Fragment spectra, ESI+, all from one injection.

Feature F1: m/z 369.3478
>60%	72.081 [C4H10N+], 334.311 [C22H40NO+ (H2O + NH3 lost)], 351.337 [C22H43N2O+ (H2O lost)], 369.348 [C22H45N2O2+ precursor]
25-60%	132.012, 335.314
5-25%	81.070 [C6H9+], 95.085 [C7H11+], 310.184, 352.340
Result: Tentatively the lipid FA 18:1;O amide of putrescine (C22H44N2O2, [M+H]+). Estimated probability 0.80. It comes off at 253 s.

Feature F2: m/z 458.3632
>60%	72.081 [C4H10N+], 118.087 [C5H12NO2+]
25-60%	119.086 [C9H11+]
5-25%	81.070 [C6H9+], 107.086 [C8H11+], 119.090, 135.081 [C9H11O+], 165.091 [C10H13O2+], 323.274 [C24H35+], 458.364 [C29H48NO3+ precursor]
Result: Likely valinolithocholic acid, CC(C)C(NC(=O)CCC(C)C1CCC2C3CCC4CC(O)CCC4(C)C3CCC12C)C(=O)O or a close isomer (C29H49NO4, [M+H-H2O]+). Estimated probability 0.74. It comes off at 285 s.
Chance of each structure for C29H49NO4 [M+H-H2O]+: 0.28 valinolithocholic acid, CC(C)C(NC(=O)CCC(C)C1CCC2C3CCC4CC(O)CCC4(C)C3CCC12C)C(=O)O | 0.72 not listed

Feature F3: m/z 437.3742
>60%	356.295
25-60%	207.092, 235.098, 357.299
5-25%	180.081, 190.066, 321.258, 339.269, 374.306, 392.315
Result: Likely CC(CCC(=O)N(C)C)C1CCC2C3CCC4CC(O)CCC4(C)C3CC(O)C12C or a close isomer (C26H45NO3, [M+NH4]+). It comes off at 269 s.

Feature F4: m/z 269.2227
>60%	115.087 [C5H11N2O+]
25-60%	167.086
5-25%	70.066 [C4H8N+], 71.086 [C5H11+], 91.889, 95.086 [C7H11+], 116.090, 269.223 [C15H29N2O2+ precursor]
<5%	71.050 [C4H7O+], 251.165
Result: C15H29N2O2+; most likely C15H28N2O2 as [M+H]+. No structure assigned. Likely class: Carboxylic acids and derivatives. Estimated probability 0.90. It comes off at 261 s.

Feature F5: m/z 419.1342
>60%	389.087 [C19H17O9+ (C2H6 lost)], 419.134 [C21H23O9+ precursor]
5-25%	107.086 [C8H11+], 111.044 [C6H7O2+], 129.055 [C6H9O3+], 183.102 [C10H15O3+], 201.113 [C10H17O4+], 295.122, 390.091, 404.111 [C20H20O9+•]
Result: C21H23O9+; most likely C21H22O9 as [M+H]+. No structure assigned. Likely class: Flavonoids. Estimated probability 0.81. It comes off at 277 s.
Chance of each structure for C21H22O9 [M+H]+: 0.09 Gardenin A, COc1cc(-c2cc(=O)c3c(O)c(OC)c(OC)c(OC)c3o2)cc(OC)c1OC | 0.06 Natsudaidain, COc1ccc(-c2oc3c(OC)c(OC)c(OC)c(OC)c3c(=O)c2O)cc1OC | 0.04 8-Hydroxy-3,5,7,3',4',5'-hexamethoxyflavone, COc1cc(-c2oc3c(O)c(OC)cc(OC)c3c(=O)c2OC)cc(OC)c1OC | 0.81 not listed

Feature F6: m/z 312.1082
>60%	208.061 [C10H10NO4+]
25-60%	312.108 [C14H18NO7+ precursor]
5-25%	180.066 [C9H10NO3+], 209.064, 236.092 [C12H14NO4+ (C2H4O3 lost)], 266.067 [C12H12NO6+ (C2H6O lost)]
<5%	81.070, 119.086, 148.040 [C8H6NO2+], 284.076
Result: Tentative composition C14H18NO7+. Estimated probability 0.80. It comes off at 242 s.

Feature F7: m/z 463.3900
>60%	463.390 [C28H51N2O3+ precursor]
25-60%	72.081 [C4H10N+], 410.342 [C28H44NO+ (2 H2O + NH3 lost)], 427.369 [C28H47N2O+ (2 H2O lost)], 445.379 [C28H49N2O2+ (H2O lost)]
5-25%	126.091 [C7H12NO+], 311.338, 411.344, 428.373, 446.383
Result: C28H51N2O3+; most likely C28H50N2O3 as [M+H]+. No structure assigned. Estimated probability 0.77. It comes off at 232 s.
Chance of each structure for C28H50N2O3 [M+H]+: 0.08 CC(CCC(=O)NCCCCN)C1CCC2C3CC(O)C4CC(O)CCC4(C)C3CCC12C (in silico) | 0.03 CC(CCC(=O)NCCN(C)C)C1CCC2C3CCC4CC(O)CCC4(C)C3CC(O)C12C | 0.89 not listed

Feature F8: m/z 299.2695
>60%	128.107 [C7H14NO+], 145.134 [C7H17N2O+]
25-60%	72.081 [C4H10N+], 226.217 [C14H28NO+ (C3H7NO lost)], 299.269 [C17H35N2O2+ precursor]
5-25%	89.060, 129.111, 146.137, 243.243 [C14H31N2O+ (C3H4O lost)], 280.264
Result: C17H35N2O2+; most likely C17H34N2O2 as [M+H]+. No structure assigned. Estimated probability 0.79. It comes off at 272 s.
Chance of each structure for C17H34N2O2 [M+H]+: 0.20 CCCCCCCCCC(=O)NCCCCCNC(C)=O (in silico) | 0.80 not listed

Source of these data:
Source: Homo sapiens
Mass spectrometer: Q Exactive
Preparation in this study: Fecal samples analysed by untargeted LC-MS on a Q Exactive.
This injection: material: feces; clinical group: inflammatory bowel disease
Data set: IBD Stool Samples Metabolomics
